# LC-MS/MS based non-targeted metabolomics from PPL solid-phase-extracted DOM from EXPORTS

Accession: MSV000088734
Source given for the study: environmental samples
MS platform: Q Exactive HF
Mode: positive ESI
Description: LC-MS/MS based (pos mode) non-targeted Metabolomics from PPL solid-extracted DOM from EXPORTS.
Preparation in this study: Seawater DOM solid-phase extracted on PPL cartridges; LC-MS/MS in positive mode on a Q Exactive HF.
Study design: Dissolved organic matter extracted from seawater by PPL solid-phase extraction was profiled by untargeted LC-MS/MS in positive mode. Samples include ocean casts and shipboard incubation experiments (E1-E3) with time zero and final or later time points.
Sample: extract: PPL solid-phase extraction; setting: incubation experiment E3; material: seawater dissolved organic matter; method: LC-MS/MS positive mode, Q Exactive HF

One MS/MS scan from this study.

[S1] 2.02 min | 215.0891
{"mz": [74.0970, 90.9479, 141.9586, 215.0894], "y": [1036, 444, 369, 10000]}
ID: The ion is C8H16NaO5+. This ion alone may not settle the call.
